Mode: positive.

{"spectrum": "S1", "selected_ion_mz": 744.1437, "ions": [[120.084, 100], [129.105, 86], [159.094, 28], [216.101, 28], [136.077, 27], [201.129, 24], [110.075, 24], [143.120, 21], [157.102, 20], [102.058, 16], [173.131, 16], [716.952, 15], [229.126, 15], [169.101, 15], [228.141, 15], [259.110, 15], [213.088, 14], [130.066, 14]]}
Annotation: Low-mass fragments fit 169.101 C13H13+, 157.102 C12H13+, 130.066 C9H8N+. Formula: undetermined. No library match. RT = 400 s

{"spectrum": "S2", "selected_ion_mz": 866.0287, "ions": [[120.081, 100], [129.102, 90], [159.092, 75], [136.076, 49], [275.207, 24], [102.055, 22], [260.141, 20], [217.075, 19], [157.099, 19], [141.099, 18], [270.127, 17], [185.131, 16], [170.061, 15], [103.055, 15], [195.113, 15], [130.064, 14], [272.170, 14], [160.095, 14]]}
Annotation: Low-mass fragments fit 136.076 C8H10NO+, 120.081 C8H10N+, 103.055 C8H7+, 102.055 C4H8NO2+. Formula: undetermined. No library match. RT = 358 s

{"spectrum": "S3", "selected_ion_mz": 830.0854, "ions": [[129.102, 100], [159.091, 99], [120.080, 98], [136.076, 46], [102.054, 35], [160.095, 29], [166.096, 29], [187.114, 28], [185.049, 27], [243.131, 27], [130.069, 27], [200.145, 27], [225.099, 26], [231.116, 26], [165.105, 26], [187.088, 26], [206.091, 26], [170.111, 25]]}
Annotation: Low-mass fragments fit 136.076 C8H10NO+, 102.054 C4H8NO2+. Formula: undetermined. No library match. RT = 367 s

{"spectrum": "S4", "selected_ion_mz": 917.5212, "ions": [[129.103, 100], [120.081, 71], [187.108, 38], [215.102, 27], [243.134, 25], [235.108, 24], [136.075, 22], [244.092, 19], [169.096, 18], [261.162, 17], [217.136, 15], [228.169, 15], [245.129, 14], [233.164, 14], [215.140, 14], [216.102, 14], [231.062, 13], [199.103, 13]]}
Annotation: Low-mass fragments fit 129.103 C6H13N2O+, 120.081 C8H10N+. Formula: undetermined. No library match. RT = 385 s

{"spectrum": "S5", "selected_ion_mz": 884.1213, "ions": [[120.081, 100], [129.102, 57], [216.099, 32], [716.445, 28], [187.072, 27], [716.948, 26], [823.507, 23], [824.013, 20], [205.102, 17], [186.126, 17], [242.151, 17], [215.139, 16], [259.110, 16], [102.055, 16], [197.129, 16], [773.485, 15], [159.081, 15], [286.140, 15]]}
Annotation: Low-mass fragments fit 120.081 C8H10N+, 102.055 C4H8NO2+. Formula: undetermined. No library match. RT = 397 s

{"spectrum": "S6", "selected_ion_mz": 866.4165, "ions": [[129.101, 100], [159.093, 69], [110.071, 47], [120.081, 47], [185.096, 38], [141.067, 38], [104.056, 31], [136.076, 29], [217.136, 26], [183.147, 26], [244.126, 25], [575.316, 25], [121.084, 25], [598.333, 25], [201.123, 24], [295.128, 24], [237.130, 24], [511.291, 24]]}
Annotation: Low-mass fragments fit 120.081 C8H10N+. Formula: undetermined. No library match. RT = 355 s

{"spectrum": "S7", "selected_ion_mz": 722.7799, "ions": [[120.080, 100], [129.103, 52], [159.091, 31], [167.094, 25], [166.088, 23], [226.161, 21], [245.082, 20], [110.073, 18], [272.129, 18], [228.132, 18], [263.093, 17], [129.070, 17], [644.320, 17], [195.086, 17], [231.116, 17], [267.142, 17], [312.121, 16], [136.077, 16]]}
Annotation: Low-mass fragments fit 129.070 C10H9+. Formula: undetermined. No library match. RT = 359 s

{"spectrum": "S8", "selected_ion_mz": 244.1906, "ions": [[180.176, 100], [163.148, 47, "C12H19+ (loss of CH7NO3)"], [226.176, 34], [95.086, 34, "C7H11+ (loss of C6H15NO3)"], [208.169, 31, "C13H22NO+ (loss of 2 H2O)"], [138.128, 29, "C9H16N+ (loss of C4H10O3)"], [121.101, 29, "C9H13+ (loss of C4H13NO3)"], [107.085, 28, "C8H11+ (loss of C5H15NO3)"], [100.076, 27, "C5H10NO+ (loss of C8H16O2)"], [198.183, 26, "C12H24NO+ (loss of CH2O2)"], [131.087, 25], [111.081, 24, "C7H11O+ (loss of C6H15NO2)"], [135.117, 23, "C10H15+ (loss of C3H11NO3)"], [181.170, 23], [156.176, 21], [137.130, 19], [97.103, 17], [173.132, 16, "C13H17+ (loss of H9NO3)"]]}
Annotation: Likely formula C13H25NO3 ([M+H]+, ion C13H26NO3+). Class: Fatty Acyls. Confidence 0.99. RT = 360 s.
Ranked candidates for C13H25NO3 [M+H]+: 13-amino-13-oxotridecanoic acid, NC(=O)CCCCCCCCCCCC(=O)O (in silico): 20% | 12-(methylamino)-12-oxododecanoic acid, CNC(=O)CCCCCCCCCCC(=O)O: 3% | none of these: 77%

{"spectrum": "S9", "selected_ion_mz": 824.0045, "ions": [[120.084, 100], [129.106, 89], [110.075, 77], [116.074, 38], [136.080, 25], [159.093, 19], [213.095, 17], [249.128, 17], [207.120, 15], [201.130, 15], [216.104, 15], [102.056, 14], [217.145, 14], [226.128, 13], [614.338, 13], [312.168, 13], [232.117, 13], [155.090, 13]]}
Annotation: Low-mass fragments fit 102.056 C4H8NO2+. Formula: undetermined. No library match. RT = 407 s

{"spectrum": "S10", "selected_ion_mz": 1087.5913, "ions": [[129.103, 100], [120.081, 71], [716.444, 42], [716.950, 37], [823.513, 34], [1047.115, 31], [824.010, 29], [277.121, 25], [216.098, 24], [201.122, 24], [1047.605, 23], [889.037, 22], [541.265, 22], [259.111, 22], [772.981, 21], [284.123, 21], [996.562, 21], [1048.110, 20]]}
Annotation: Low-mass fragments fit 129.103 C6H13N2O+, 120.081 C8H10N+. Formula: undetermined. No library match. RT = 397 s

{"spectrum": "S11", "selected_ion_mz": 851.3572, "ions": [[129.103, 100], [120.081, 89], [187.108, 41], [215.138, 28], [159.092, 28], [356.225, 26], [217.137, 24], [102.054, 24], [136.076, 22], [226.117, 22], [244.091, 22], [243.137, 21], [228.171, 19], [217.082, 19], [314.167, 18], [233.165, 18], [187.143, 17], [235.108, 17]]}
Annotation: Low-mass fragments fit 136.076 C8H10NO+, 120.081 C8H10N+, 102.054 C4H8NO2+. Formula: undetermined. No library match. RT = 384 s

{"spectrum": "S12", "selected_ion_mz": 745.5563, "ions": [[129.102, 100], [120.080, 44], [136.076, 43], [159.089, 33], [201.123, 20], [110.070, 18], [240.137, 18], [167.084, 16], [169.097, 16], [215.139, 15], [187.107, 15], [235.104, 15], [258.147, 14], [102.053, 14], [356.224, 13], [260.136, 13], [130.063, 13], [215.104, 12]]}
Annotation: Low-mass fragments fit 136.076 C8H10NO+, 120.080 C8H10N+. Formula: undetermined. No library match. RT = 386 s

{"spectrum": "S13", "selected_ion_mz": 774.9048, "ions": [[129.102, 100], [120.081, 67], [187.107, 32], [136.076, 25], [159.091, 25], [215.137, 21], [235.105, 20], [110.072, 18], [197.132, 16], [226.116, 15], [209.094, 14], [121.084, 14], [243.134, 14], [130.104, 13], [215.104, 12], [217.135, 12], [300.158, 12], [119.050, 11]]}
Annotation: Low-mass fragments fit 136.076 C8H10NO+, 120.081 C8H10N+. Formula: undetermined. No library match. RT = 388 s

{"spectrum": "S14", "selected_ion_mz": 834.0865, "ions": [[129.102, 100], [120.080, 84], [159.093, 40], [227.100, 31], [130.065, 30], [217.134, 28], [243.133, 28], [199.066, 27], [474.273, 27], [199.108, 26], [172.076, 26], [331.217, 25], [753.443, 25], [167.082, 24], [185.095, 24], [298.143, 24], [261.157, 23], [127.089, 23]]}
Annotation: Low-mass fragments fit 130.065 C9H8N+. Formula: undetermined. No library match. RT = 357 s

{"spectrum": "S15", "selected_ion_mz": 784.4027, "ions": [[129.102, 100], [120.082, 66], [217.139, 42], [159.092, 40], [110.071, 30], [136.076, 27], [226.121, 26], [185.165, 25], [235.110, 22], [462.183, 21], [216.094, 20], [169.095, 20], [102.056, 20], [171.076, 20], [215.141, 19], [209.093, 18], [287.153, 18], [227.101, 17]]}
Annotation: Low-mass fragments fit 102.056 C4H8NO2+. Formula: undetermined. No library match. RT = 356 s

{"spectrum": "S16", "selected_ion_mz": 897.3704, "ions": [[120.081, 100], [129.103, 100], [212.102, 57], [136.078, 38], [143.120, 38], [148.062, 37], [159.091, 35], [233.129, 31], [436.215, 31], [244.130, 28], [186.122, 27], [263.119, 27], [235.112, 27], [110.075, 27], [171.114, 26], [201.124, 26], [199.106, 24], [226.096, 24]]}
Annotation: Low-mass fragments fit 129.103 C6H13N2O+, 120.081 C8H10N+. Formula: undetermined. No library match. RT = 368 s

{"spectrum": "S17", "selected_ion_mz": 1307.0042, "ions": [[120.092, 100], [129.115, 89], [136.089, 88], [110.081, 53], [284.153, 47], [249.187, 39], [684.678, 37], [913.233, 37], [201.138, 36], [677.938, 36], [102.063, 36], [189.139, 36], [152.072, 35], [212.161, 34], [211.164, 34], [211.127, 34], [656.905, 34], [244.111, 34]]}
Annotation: Formula: undetermined. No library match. RT = 405 s

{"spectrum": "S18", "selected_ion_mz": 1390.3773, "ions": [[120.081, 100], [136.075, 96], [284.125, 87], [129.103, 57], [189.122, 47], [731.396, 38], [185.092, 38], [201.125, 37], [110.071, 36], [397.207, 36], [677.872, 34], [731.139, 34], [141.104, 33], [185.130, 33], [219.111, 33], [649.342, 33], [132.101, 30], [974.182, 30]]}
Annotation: Low-mass fragments fit 129.103 C6H13N2O+, 120.081 C8H10N+. Formula: undetermined. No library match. RT = 396 s

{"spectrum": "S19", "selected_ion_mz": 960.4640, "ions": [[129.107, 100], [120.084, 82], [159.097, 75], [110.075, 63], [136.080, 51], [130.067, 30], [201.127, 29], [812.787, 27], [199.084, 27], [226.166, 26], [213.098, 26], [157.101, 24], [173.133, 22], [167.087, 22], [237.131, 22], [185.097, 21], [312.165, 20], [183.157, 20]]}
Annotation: Low-mass fragments fit 157.101 C12H13+. Formula: undetermined. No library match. RT = 401 s

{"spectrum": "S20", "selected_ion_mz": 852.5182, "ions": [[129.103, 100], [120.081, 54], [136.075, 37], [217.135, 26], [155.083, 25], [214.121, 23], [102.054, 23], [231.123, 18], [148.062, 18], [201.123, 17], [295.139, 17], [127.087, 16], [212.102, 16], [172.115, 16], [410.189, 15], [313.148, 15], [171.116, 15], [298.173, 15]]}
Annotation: Low-mass fragments fit 129.103 C6H13N2O+, 127.087 C6H11N2O+, 120.081 C8H10N+, 102.054 C4H8NO2+. Formula: undetermined. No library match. RT = 354 s

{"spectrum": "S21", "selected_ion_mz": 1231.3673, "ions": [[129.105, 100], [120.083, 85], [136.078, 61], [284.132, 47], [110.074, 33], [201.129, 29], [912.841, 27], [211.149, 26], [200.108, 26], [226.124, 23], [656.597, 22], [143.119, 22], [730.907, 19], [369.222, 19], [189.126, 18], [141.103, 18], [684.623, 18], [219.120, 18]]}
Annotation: Low-mass fragments fit 143.119 C7H15N2O+. Formula: undetermined. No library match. RT = 398 s

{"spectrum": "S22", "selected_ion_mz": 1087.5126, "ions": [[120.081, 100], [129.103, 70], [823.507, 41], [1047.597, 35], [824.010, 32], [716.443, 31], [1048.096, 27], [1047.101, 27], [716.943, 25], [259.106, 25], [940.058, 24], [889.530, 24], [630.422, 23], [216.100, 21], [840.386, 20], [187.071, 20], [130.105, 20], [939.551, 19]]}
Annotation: Low-mass fragments fit 120.081 C8H10N+. Formula: undetermined. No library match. RT = 395 s

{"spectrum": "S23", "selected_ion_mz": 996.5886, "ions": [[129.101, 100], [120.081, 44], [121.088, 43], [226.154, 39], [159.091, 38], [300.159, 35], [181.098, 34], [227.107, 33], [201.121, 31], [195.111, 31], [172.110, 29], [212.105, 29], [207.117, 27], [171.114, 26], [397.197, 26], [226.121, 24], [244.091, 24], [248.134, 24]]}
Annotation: Low-mass fragments fit 120.081 C8H10N+. Formula: undetermined. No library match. RT = 371 s

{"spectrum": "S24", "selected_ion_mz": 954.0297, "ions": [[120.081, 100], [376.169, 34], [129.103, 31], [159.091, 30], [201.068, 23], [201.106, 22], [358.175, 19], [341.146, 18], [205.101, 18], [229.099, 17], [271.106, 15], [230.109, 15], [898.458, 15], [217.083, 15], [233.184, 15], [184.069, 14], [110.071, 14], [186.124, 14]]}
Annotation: Low-mass fragments fit 129.103 C6H13N2O+, 120.081 C8H10N+. Formula: undetermined. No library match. RT = 382 s

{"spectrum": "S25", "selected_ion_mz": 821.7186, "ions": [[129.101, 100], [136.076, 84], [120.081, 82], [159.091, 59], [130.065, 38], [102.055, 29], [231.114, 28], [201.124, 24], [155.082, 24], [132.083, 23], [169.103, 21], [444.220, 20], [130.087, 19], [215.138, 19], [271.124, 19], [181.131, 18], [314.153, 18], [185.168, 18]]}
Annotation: Low-mass fragments fit 130.087 C6H12NO2+, 130.065 C9H8N+, 120.081 C8H10N+, 102.055 C4H8NO2+. Formula: undetermined. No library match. RT = 371 s

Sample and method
Organism: Homo sapiens
Acquired on: maXis
Preparation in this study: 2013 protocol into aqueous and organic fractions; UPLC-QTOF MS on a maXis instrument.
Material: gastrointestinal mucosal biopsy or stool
Method: aqueous extract, maXis
Title: Human dataset
Keywords: Human, Gastrointestinal tract
